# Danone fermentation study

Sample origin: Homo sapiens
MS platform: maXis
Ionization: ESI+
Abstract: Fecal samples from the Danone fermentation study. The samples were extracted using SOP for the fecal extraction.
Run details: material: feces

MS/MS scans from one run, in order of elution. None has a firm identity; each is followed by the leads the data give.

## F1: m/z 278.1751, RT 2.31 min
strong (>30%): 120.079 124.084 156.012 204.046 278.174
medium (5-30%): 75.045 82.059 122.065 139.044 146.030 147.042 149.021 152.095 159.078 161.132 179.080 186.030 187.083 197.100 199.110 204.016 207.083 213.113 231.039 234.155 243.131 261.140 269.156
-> Tentative composition C16H24NO3+. This scan alone may not settle the call. Some main peaks are unassigned, so the spectrum may be mixed.

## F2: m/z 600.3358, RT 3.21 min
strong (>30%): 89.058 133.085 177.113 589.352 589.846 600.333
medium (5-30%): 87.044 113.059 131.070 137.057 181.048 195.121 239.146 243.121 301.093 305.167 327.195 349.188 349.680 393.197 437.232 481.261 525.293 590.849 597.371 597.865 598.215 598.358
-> Fragments with one fitting formula: 133.085 C6H13O3+, 131.070 C6H11O3+, 113.059 C6H9O2+, 87.044 C4H7O2+. No confident formula. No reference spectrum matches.

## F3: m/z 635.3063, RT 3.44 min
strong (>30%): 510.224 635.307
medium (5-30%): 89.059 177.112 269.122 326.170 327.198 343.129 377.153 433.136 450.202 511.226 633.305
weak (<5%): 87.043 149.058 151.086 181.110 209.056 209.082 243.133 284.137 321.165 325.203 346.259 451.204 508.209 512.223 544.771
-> Fragments with one fitting formula: 151.086 C8H11N2O+, 87.043 C4H7O2+. No confident formula. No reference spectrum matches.

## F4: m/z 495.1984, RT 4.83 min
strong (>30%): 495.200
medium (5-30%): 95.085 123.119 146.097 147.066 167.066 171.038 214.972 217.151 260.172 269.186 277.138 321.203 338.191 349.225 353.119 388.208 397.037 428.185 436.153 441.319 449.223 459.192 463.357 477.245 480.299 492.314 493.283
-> Tentative composition C26H32NaO8+.

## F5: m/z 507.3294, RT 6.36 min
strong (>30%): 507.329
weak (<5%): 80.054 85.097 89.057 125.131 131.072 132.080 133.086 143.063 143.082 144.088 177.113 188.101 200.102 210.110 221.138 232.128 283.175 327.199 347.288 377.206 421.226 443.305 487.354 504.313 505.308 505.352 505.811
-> Fragments with one fitting formula: 133.086 C6H13O3+, 132.080 C9H10N+. No confident formula. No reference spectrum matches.

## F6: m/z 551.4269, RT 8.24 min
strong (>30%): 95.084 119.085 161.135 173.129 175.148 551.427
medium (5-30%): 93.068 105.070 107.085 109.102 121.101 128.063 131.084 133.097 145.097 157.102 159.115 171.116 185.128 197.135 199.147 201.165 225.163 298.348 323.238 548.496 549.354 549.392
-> Fragments with one fitting formula: 171.116 C13H15+, 145.097 C6H13N2O2+, 133.097 C5H13N2O2+, 119.085 C9H11+, 107.085 C8H11+, 105.070 C8H9+. No confident formula. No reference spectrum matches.

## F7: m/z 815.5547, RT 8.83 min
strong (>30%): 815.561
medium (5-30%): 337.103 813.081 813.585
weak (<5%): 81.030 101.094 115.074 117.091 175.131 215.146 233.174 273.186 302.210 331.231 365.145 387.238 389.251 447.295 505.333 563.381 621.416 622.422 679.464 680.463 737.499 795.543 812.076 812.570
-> Fragments with one fitting formula: 117.091 C6H13O2+, 115.074 C6H11O2+. No confident formula. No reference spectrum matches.

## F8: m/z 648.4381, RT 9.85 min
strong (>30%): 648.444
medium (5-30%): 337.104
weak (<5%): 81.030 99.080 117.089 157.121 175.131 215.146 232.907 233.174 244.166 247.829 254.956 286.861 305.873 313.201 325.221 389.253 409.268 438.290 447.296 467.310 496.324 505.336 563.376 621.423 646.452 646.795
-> Fragments with one fitting formula: 157.121 C9H17O2+, 99.080 C6H11O+. No confident formula. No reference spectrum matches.

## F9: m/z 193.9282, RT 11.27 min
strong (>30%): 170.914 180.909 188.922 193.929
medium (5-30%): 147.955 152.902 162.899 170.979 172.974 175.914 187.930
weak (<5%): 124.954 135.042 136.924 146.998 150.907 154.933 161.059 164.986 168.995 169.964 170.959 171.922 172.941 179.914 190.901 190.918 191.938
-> Likely inorganic or metal-containing ion. Confidence 0.80.
